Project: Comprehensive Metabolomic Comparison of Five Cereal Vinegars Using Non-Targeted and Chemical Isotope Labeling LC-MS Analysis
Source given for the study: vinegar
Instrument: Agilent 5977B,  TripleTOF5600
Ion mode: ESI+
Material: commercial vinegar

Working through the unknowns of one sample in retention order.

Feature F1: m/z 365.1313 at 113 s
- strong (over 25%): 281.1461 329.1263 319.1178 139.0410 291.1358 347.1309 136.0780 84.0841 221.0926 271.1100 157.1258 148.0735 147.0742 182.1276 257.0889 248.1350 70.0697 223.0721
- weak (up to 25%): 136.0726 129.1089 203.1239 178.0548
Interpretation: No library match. No confident formula.

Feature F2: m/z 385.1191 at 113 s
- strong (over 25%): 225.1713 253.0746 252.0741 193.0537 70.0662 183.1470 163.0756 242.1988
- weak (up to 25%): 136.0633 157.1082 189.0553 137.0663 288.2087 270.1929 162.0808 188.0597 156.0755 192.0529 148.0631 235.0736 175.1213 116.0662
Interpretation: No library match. No confident formula. Fragments with one fitting formula: 157.1082 C6H13N4O+.

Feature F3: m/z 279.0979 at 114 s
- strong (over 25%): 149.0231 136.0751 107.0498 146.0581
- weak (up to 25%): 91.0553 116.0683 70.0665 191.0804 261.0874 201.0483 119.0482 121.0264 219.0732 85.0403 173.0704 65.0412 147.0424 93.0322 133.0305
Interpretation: Likely metal adduct ion.

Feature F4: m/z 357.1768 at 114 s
- strong (over 25%): 130.0501 [C5H8NO3+] 147.0760 [C5H11N2O3+] 183.1130 [C9H15N2O2+] 84.0456 244.1302 [C10H18N3O4+] 72.0825
- weak (up to 25%): 138.0925 [C8H12NO+] 70.0667 211.1075 [C10H15N2O3+] 102.0556 [C4H8NO2+] 101.0719 [C4H9N2O+] 155.1186 [C8H15N2O+] 227.1078 129.1035 55.0570 183.1486 [C10H19N2O+]
Interpretation: C15H25N4O6+; most likely C15H24N4O6 as [M+H]+. No structure assigned.
Ranked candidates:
- CC(C)C(NC(=O)C1CCC(=O)N1)C(=O)NC(CCC(N)=O)C(=O)O as [M+H]+ (in silico) 0.15
- Glu-Val-Gln, CC(C)C(NC(=O)C(N)CCC(=O)O)C(=O)NC(CCC(N)=O)C(=O)O as [M+H-H2O]+ 0.08
- something else 0.77

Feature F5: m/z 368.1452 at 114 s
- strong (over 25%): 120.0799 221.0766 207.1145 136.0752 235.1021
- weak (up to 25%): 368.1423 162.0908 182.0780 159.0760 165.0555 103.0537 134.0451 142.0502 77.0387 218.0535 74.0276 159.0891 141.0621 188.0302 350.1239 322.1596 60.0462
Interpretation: Best ion formula, uncertain: C16H22N3O7+.

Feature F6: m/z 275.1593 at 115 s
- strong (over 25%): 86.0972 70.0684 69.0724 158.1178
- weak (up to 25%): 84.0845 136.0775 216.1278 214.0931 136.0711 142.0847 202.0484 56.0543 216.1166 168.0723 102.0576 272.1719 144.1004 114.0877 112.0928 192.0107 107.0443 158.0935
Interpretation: Best ion formula, uncertain: C12H23N2O5+. Some main peaks are unassigned, so the spectrum may be mixed.

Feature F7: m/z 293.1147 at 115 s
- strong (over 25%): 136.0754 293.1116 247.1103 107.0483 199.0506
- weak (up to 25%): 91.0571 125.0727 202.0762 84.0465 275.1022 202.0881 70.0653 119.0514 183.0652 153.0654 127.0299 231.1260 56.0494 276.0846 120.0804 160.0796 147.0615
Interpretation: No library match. Formula candidates: C11H21N2O5S+ 0.11. Neutral losses: CH2O2 to 247.1103. Fragments with one fitting formula: 120.0804 C8H10N+, 70.0653 C4H8N+, 56.0494 C3H6N+.

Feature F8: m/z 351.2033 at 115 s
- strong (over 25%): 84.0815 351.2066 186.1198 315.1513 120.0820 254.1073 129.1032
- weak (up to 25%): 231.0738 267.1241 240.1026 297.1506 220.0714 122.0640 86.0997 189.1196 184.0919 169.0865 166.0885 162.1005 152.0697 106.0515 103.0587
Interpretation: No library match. No confident formula. Fragments with one fitting formula: 129.1032 C6H13N2O+, 84.0815 C5H10N+. Often a marker: 84.0815 (lysine or pipecolate immonium); isomers are possible.

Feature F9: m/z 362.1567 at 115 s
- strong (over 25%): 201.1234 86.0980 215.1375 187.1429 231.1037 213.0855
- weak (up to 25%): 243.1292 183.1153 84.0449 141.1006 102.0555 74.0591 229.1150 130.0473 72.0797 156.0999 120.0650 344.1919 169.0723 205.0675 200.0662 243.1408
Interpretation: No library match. No confident formula. Fragments with one fitting formula: 120.0650 C4H10NO3+, 102.0555 C4H8NO2+, 84.0449 C4H6NO+. Often a marker: 84.0449 (glutamate or glutamine fragment); isomers are possible.

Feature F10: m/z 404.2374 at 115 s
- strong (over 25%): 320.1960 [C17H26N3O3+ (loss of CH8O4)] 195.1491 [C11H19N2O+] 225.1614 [C12H21N2O2+]
- weak (up to 25%): 223.1449 [C12H19N2O2+] 350.2062 368.2215 386.2285 [C18H32N3O6+ (loss of H2O)] 120.0806 [C8H10N+] 166.0900 386.1823 197.1667 110.0707 [C5H8N3+] 141.1035 [C7H13N2O+] 82.0675 152.1480 84.0820 332.1903 257.0981 86.0954 368.1931 147.1001 85.0404 [C3H5N2O+]
Interpretation: C18H34N3O7+; most likely C18H33N3O7 as [M+H]+. No structure assigned.

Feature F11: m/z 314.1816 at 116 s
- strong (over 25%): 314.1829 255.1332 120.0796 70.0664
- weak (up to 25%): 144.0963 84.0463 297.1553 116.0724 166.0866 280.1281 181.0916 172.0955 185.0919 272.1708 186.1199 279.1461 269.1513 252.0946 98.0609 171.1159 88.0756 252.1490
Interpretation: Best ion formula, uncertain: C12H28NO8+. This spectrum alone may not be enough to confirm it.

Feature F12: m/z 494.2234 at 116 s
- strong (over 25%): 237.1217 196.0606 [C9H10NO4+] 230.1130 [C9H16N3O4+] 195.0766 [C9H11N2O3+] 379.1669 265.1252 136.0741
- weak (up to 25%): 410.2212 213.0816 192.1013 289.0878 [C19H13O3+] 494.2171 120.0835 174.0923 [C11H12NO+] 215.1410 [C13H17N3+•] 193.1054 166.0848 458.2349 212.0985 283.1413 [C12H19N4O4+] 268.1264 [C7H18N5O6+] 171.0814 [C12H11O+]
Interpretation: Best ion formula, uncertain: C22H32N5O8+.

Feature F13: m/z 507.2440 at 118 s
- strong (over 25%): 281.1503 [C14H21N2O4+] 182.0815 [C9H12NO3+] 72.0825
- weak (up to 25%): 136.0746 [C6H8N4+•] 165.0541 [C9H9O3+] 235.1418 279.1299 [C9H19N4O6+] 280.1379
Interpretation: Best ion formula, uncertain: C24H35N4O8+.

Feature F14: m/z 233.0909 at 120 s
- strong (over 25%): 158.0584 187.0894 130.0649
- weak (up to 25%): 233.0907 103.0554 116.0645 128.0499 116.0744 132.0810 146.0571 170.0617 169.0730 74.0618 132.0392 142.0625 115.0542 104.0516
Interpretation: Best ion formula, uncertain: C12H13N2O3+. This spectrum alone may not be enough to confirm it.

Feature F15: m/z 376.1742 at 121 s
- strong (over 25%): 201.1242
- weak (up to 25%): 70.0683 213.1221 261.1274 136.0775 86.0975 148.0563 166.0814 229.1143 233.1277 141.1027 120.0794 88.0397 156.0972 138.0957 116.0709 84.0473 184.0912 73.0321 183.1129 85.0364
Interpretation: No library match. No confident formula. Fragments with one fitting formula: 141.1027 C7H13N2O+, 116.0709 C5H10NO2+, 88.0397 C3H6NO2+.

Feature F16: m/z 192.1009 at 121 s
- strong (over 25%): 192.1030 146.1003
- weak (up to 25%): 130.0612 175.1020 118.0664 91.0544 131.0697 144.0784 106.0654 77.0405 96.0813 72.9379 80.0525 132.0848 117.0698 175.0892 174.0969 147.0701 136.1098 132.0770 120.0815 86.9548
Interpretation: Best ion formula, uncertain: C11H14NO2+.

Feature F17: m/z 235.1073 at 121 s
- strong (over 25%): 107.0486 [C7H7O+] 91.0552 [C7H7+] 136.0749
- weak (up to 25%): 77.0386 [C6H5+] 119.0508 129.0651 132.0815 [C9H10N+] 103.0580 73.0390 [C2H5N2O+] 79.0545 [C6H7+] 144.0771 147.0410 142.9457 179.0960
Interpretation: Best ion formula, uncertain: C12H15N2O3+. This ion alone may not settle the call.

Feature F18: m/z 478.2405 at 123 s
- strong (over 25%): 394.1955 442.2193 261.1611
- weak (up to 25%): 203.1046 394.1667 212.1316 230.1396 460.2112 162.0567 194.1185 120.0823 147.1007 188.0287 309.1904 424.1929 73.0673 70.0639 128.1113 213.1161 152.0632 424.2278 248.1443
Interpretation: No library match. No confident formula. Neutral losses: 2 H2O to 442.2193.

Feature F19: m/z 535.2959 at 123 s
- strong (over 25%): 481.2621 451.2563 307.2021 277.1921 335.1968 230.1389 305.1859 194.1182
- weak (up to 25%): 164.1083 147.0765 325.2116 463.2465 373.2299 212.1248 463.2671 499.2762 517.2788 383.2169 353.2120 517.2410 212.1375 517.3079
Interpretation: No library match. No confident formula. Neutral losses: 2 H2O to 499.2762. Fragments with one fitting formula: 147.0765 C5H11N2O3+.

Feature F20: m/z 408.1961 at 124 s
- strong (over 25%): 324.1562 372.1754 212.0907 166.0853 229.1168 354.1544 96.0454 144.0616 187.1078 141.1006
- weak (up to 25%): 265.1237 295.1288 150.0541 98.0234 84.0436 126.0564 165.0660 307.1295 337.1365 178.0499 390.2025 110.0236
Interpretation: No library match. No confident formula. Neutral losses: 2 H2O to 372.1754. Fragments with one fitting formula: 110.0236 C5H4NO2+, 98.0234 C4H4NO2+, 96.0454 C5H6NO+.

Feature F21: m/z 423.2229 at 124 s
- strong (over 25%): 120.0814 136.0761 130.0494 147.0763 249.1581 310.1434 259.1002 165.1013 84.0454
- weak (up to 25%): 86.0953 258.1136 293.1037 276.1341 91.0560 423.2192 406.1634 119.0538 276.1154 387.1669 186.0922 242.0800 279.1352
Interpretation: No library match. Formula candidates: C20H31N4O6+ 0.09. Fragments with one fitting formula: 147.0763 C5H11N2O3+, 136.0761 C8H10NO+, 130.0494 C5H8NO3+, 120.0814 C8H10N+, 84.0454 C4H6NO+. Often a marker: 136.0761 (tyrosine immonium), 120.0814 (phenylalanine immonium), 84.0454 (glutamate or glutamine fragment); isomers are possible.

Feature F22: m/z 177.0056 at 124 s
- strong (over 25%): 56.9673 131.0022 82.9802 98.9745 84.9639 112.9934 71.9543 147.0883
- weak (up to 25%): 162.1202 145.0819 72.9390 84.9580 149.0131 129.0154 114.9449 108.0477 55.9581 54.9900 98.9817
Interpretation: Likely calcium adduct ion: CaC4H9O5+.
